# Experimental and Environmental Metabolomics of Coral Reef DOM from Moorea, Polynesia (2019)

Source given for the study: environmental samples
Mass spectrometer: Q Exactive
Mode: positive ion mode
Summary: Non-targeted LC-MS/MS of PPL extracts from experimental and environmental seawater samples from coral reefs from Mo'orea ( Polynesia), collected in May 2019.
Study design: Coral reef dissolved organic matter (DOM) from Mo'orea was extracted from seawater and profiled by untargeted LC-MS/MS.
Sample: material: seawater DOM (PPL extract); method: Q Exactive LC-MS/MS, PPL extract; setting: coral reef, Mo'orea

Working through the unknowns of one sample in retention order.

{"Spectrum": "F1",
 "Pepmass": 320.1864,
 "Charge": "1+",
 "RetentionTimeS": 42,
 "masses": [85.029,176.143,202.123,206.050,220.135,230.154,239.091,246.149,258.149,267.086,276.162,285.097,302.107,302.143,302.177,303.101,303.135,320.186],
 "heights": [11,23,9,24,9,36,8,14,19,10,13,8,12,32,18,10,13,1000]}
Ion C18H26NO4+, likely [M+H]+ of C18H25NO4; structure open.
Chance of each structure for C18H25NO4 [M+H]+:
  CC1=CC2(CCCCN3C(C4CC(C)C(=O)O4)CCC32)OC1=O (11%)
  other (89%)
Peak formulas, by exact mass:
  320.186 C18H26NO4+ (precursor)
  258.149 C16H20NO2+ (C2H6O2 lost)
  246.149 C15H20NO2+ (C3H6O2 lost)
  230.154 C15H20NO+ (C3H6O3 lost)
  202.123 C13H16NO+
  176.143 C12H18N+
  85.029 C4H5O2+

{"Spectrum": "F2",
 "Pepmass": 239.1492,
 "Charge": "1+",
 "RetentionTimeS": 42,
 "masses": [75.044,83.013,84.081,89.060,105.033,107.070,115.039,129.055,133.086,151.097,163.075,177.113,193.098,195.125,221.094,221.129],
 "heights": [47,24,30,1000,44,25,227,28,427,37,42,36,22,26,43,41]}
Likely pentaethylene glycol, OCCOCCOCCOCCOCCO (C10H22O6, [M+H]+).
Chance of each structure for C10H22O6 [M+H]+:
  pentaethylene glycol, OCCOCCOCCOCCOCCO (86%)
  other (14%)
Peak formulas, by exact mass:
  133.086 C6H13O3+ (*CCOCCOCCO)
  115.039 C5H7O3+
  105.033 C7H5O+
  89.060 C4H9O2+ (*CCOCCO)
  75.044 C3H7O2+

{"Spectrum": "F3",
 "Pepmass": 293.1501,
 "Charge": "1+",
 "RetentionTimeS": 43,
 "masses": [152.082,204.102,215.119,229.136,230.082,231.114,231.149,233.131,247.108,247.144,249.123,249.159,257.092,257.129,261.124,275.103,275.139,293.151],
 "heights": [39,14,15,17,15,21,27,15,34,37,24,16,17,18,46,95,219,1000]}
Ion C15H21N2O4+, likely [M+H]+ of C15H20N2O4; structure open. A better scan would help confirm this.
Peak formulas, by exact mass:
  293.151 C15H21N2O4+ (precursor)
  275.139 C15H19N2O3+ (H2O lost)
  261.124 C14H17N2O3+ (CH4O lost)
  257.129 C15H17N2O2+ (2 H2O lost)
  249.159 C14H21N2O2+ (CO2 lost)
  249.123 C13H17N2O3+ (C2H4O lost)
  247.144 C14H19N2O2+ (CH2O2 lost)
  247.108 C13H15N2O3+ (C2H6O lost)
  231.149 C14H19N2O+ (CH2O3 lost)
  230.082 C13H12NO3+ (C2H9NO lost)
  204.102 C12H14NO2+ (C3H7NO2 lost)

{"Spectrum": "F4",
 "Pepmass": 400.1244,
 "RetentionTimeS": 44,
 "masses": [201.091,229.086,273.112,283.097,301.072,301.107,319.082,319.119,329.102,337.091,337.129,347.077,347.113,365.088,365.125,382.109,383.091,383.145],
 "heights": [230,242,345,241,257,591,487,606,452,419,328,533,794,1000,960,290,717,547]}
Tentative composition C17H22NO10+.

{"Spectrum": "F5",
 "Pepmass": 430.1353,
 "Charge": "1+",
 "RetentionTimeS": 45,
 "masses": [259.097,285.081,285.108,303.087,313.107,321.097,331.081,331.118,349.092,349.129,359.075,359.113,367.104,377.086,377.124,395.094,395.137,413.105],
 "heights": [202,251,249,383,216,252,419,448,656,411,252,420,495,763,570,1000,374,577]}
Ion C18H24NO11+, likely [M+NH4]+ of C18H20O11; structure open.
Peak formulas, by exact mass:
  377.086 C18H17O9+ (2 H2O + NH3 lost)
  359.075 C18H15O8+ (H9NO3 lost)
  349.092 C17H17O8+ (CH7NO3 lost)
  331.081 C17H15O7+ (CH9NO4 lost)
  321.097 C16H17O7+
  303.087 C16H15O6+
  285.081 C9H17O10+
  259.097 C15H15O4+

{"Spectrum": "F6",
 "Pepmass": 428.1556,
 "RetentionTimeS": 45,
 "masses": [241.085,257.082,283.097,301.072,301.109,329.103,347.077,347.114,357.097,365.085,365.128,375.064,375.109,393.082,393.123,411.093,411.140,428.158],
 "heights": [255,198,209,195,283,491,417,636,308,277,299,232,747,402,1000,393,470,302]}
Ion C19H26NO10+, likely [M+NH4]+ of C19H22O10; structure open.

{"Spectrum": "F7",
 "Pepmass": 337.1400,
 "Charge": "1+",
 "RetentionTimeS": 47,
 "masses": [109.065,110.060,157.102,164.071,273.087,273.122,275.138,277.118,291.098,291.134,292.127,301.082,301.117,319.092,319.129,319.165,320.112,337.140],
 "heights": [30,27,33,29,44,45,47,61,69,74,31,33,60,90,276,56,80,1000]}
Ion C16H21N2O6+, likely [M+H]+ of C16H20N2O6; structure open.
Peak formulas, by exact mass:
  337.140 C16H21N2O6+ (precursor)
  320.112 C16H18NO6+ (NH3 lost)
  319.129 C16H19N2O5+ (H2O lost)
  291.134 C15H19N2O4+ (CH2O2 lost)
  291.098 C14H15N2O5+ (C2H6O lost)
  277.118 C14H17N2O4+ (C2H4O2 lost)
  275.138 C15H19N2O3+ (CH2O3 lost)
  273.122 C12H19NO6+•
  273.087 C14H13N2O4+ (C2H8O2 lost)
  164.071 C9H10NO2+
  157.102 C12H13+
  110.060 C6H8NO+
  109.065 C7H9O+

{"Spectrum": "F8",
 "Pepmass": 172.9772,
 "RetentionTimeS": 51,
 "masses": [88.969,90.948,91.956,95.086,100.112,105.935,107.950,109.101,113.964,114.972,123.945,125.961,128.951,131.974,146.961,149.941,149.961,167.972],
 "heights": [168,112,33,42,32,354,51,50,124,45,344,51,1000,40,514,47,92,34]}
Reads as inorganic or metal-containing ion.

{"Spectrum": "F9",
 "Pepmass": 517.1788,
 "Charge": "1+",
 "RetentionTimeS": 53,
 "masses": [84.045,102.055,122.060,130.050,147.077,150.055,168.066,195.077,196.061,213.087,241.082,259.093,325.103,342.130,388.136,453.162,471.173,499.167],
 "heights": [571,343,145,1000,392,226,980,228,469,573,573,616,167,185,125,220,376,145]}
Tentative composition C20H29N4O12+.
Peak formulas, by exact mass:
  499.167 C20H27N4O11+ (H2O lost)
  471.173 C19H27N4O10+ (CH2O2 lost)
  453.162 C19H25N4O9+ (CH2O2 + H2O lost)
  388.136 C15H22N3O9+
  342.130 C14H20N3O7+
  325.103 C14H17N2O7+
  259.093 C10H15N2O6+
  241.082 C10H13N2O5+
  213.087 C9H13N2O4+
  196.061 C9H10NO4+
  195.077 C9H11N2O3+
  168.066 C8H10NO3+
  150.055 C8H8NO2+
  147.077 C5H11N2O3+
  130.050 C5H8NO3+
  122.060 C7H8NO+
  102.055 C4H8NO2+
  84.045 C4H6NO+

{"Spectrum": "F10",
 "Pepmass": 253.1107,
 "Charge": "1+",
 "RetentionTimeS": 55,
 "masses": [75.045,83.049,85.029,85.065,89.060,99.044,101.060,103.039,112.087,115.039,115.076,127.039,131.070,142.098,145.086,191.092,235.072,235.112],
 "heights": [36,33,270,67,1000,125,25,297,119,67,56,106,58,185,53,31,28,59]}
Tentative formulas, best first: C10H21O5S+ (score 0.11, explains 75%). Low-mass fragments fit 145.086 C7H13O3+, 142.098 C6H12N3O+, 131.070 C6H11O3+, 115.076 C6H11O2+, 112.087 C5H10N3+, 103.039 C4H7O3+, 89.060 C4H9O2+, 85.065 C5H9O+. Often a marker: 89.060 (polyethylene glycol unit); isomers are possible.

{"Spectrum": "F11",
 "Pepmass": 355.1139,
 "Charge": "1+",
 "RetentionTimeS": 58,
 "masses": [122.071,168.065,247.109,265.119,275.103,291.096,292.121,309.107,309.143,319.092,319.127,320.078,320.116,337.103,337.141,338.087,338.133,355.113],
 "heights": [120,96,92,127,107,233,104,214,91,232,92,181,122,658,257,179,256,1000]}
Ion C15H19N2O8+, likely [M+H]+ of C15H18N2O8; structure open.
Peak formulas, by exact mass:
  355.113 C15H19N2O8+ (precursor)
  338.087 C15H16NO8+ (NH3 lost)
  337.103 C15H17N2O7+ (H2O lost)
  319.092 C15H15N2O6+ (2 H2O lost)
  309.107 C14H17N2O6+ (CH2O2 lost)
  291.096 C11H17NO8+•
  275.103 C14H15N2O4+ (CH4O4 lost)
  265.119 C13H17N2O4+ (C2H2O4 lost)
  247.109 C13H15N2O3+
  168.065 C8H10NO3+

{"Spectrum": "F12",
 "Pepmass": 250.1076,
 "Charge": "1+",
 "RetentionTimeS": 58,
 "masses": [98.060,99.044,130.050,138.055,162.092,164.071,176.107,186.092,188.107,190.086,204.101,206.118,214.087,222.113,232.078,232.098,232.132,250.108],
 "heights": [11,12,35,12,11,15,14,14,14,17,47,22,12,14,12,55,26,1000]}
Composition C13H16NO4+; not identified further.
Peak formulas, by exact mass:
  250.108 C13H16NO4+ (precursor)
  222.113 C12H16NO3+ (CO lost)
  214.087 C13H12NO2+ (2 H2O lost)
  206.118 C12H16NO2+ (CO2 lost)
  190.086 C11H12NO2+ (C2H4O2 lost)
  188.107 C12H14NO+ (CH2O3 lost)
  186.092 C12H12NO+ (CH2O2 + H2O lost)
  176.107 C11H14NO+ (C2H2O3 lost)
  164.071 C9H10NO2+ (C4H6O2 lost)
  162.092 C10H12NO+ (C3H4O3 lost)
  138.055 C7H8NO2+
  130.050 C5H8NO3+
  99.044 C5H7O2+
  98.060 C5H8NO+

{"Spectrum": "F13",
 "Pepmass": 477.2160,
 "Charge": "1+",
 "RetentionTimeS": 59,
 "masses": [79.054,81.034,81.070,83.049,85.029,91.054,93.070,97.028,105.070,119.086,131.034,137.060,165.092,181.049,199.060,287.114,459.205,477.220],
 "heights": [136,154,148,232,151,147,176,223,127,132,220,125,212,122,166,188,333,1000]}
Losses from the precursor: H2O to 459.205. Low-mass fragments fit 137.060 C8H9O2+, 131.034 C5H7O4+, 119.086 C9H11+, 105.070 C8H9+, 97.028 C5H5O2+, 93.070 C7H9+, 91.054 C7H7+, 85.029 C4H5O2+, 83.049 C5H7O+, 81.070 C6H9+, 81.034 C5H5O+, 79.054 C6H7+. Often a marker: 91.054 (benzyl or tropylium); isomers are possible.

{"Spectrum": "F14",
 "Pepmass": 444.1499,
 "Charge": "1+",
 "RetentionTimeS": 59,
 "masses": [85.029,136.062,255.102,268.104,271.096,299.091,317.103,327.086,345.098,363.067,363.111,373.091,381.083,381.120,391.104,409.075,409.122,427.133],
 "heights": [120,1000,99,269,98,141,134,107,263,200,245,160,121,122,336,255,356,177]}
Composition C19H26NO11+; not identified further. A better scan would help confirm this.

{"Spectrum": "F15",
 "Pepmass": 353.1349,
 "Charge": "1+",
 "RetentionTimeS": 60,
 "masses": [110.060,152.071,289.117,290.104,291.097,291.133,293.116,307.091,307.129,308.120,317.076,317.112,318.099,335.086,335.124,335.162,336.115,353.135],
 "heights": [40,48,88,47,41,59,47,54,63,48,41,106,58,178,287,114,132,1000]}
Composition C16H21N2O7+; not identified further. A better scan would help confirm this.
